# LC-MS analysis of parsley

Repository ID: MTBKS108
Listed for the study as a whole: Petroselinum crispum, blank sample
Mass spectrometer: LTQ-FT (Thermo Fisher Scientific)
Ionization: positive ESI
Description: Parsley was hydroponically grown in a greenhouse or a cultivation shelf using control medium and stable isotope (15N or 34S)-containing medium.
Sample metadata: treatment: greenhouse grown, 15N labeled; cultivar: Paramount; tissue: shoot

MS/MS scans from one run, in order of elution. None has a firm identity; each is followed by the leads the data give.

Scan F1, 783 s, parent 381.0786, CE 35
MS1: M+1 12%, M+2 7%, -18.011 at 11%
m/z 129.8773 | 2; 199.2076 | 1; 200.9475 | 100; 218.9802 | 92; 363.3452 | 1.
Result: Reads as inorganic or metal-containing ion.

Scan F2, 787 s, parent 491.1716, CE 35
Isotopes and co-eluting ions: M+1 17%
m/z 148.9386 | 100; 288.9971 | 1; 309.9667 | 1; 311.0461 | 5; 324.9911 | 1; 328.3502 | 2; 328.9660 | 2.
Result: Tentative formulas, best first: C27H30F2KN2S+, score 0.12. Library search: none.

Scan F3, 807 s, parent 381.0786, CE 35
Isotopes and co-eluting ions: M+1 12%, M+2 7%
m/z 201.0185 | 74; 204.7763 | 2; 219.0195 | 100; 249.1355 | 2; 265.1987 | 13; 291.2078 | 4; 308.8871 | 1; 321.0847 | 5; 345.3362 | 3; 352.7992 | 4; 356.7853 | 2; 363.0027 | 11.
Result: Tentative formulas, best first: C13H23N2O5P2S+, score 0.30. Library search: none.

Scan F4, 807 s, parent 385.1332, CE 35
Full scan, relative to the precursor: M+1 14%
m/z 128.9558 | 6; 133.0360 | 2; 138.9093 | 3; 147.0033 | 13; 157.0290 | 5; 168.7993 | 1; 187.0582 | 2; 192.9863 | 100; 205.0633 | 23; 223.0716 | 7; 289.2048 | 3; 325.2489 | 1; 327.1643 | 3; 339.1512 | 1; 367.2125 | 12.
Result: Tentative formulas, best first: C13H22N4NaO8+, score 0.18. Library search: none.

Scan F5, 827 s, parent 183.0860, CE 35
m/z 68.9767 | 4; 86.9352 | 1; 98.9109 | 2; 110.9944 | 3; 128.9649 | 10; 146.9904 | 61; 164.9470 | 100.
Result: Tentative composition C6H15O6+. A better scan would help confirm this. Much of the strong signal is not assigned to this ion.

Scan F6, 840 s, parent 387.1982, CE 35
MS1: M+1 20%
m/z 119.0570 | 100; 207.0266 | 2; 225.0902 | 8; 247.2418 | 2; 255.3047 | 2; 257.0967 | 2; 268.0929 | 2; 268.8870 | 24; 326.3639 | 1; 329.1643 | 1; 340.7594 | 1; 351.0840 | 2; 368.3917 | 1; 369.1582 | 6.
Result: Formula: undetermined. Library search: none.

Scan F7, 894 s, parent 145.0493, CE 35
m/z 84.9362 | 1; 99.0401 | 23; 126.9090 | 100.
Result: Tentative composition C6H9O4+. Much of the strong signal is not assigned to this ion.

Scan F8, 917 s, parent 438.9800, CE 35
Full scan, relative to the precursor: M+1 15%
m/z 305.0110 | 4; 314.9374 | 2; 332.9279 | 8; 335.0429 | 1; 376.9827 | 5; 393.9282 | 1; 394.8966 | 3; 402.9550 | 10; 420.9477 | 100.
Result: Reads as inorganic or metal-containing ion. A better scan would help confirm this.

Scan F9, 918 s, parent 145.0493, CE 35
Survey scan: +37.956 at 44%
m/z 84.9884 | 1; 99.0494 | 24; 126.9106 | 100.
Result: Tentative composition C6H9O4+. Much of the strong signal is not assigned to this ion.

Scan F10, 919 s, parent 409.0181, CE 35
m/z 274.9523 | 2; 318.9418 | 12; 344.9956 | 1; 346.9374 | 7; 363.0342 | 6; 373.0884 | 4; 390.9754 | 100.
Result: Reads as inorganic or metal-containing ion. A better scan would help confirm this. The spectrum may be mixed.

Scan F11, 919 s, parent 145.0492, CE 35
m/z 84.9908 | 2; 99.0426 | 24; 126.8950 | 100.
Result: Tentative composition C6H9O4+. Much of the strong signal is not assigned to this ion. The spectrum may be mixed.

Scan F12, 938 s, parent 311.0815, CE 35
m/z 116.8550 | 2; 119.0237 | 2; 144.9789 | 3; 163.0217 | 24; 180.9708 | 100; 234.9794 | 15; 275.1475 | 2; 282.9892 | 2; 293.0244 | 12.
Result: Tentative formulas, best first: C12H15N4O4S+, score 0.10. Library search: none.

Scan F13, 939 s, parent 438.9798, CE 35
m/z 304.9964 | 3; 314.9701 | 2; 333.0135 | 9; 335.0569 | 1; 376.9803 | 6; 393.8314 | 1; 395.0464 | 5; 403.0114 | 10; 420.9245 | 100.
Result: Reads as inorganic or metal-containing ion. A better scan would help confirm this.

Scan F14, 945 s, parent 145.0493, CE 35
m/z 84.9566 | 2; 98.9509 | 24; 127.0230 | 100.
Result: Tentative composition C6H9O4+. Much of the strong signal is not assigned to this ion.

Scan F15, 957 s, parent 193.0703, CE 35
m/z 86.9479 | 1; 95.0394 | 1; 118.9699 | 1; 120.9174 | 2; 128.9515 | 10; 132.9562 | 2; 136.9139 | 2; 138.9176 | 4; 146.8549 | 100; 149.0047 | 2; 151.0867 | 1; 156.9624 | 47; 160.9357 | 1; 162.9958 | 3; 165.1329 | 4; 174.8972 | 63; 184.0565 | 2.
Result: Tentative composition C7H13O6+. A better scan would help confirm this. Much of the strong signal is not assigned to this ion. The spectrum may be mixed.

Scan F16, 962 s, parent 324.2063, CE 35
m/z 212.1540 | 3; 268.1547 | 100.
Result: Tentative composition C20H26N3O+. A better scan would help confirm this.

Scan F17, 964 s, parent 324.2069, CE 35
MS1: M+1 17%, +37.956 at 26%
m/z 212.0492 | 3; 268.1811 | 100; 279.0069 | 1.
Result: Tentative composition C20H26N3O+.
Assigned peaks: 268.1811 C17H22N3+ (loss of C3H4O)

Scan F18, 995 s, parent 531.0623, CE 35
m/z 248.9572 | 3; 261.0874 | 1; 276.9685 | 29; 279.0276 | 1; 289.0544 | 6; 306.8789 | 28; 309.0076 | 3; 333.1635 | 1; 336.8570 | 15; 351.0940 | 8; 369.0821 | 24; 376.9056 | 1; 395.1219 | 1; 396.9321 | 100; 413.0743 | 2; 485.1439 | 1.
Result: Reads as inorganic or metal-containing ion. A better scan would help confirm this.

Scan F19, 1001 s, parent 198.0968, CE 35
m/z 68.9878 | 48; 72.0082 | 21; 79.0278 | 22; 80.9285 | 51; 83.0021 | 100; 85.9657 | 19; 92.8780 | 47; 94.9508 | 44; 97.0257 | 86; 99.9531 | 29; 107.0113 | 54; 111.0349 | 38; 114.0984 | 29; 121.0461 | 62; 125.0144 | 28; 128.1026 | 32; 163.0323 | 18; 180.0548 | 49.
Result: Formula: undetermined. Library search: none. The spectrum may be mixed.

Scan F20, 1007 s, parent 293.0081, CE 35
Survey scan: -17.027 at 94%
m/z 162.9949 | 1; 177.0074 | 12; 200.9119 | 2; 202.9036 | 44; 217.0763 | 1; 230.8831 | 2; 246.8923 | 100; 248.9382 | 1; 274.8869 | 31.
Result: Reads as inorganic or metal-containing ion.

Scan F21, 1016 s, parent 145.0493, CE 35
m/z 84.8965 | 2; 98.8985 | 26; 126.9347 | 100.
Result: Tentative composition C6H9O4+. A better scan would help confirm this. Much of the strong signal is not assigned to this ion. The spectrum may be mixed.

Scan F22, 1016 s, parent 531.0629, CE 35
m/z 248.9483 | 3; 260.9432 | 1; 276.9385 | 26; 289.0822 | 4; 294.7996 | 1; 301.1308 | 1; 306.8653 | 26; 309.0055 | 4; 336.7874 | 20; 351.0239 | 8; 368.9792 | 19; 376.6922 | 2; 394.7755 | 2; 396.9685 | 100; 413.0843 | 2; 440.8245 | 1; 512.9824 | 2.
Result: Reads as inorganic or metal-containing ion.

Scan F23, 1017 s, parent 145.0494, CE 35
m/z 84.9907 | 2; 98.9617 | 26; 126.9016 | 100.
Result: Tentative composition C6H9O4+. Much of the strong signal is not assigned to this ion. The spectrum may be mixed.

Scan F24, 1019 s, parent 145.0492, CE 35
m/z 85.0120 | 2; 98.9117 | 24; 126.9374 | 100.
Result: Tentative composition C6H9O4+. A better scan would help confirm this. Much of the strong signal is not assigned to this ion. The spectrum may be mixed.

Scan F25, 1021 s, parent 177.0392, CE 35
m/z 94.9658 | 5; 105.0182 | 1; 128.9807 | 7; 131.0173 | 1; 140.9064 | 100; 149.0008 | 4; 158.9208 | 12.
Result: Tentative composition C6H9O6+. Much of the strong signal is not assigned to this ion. The spectrum may be mixed.
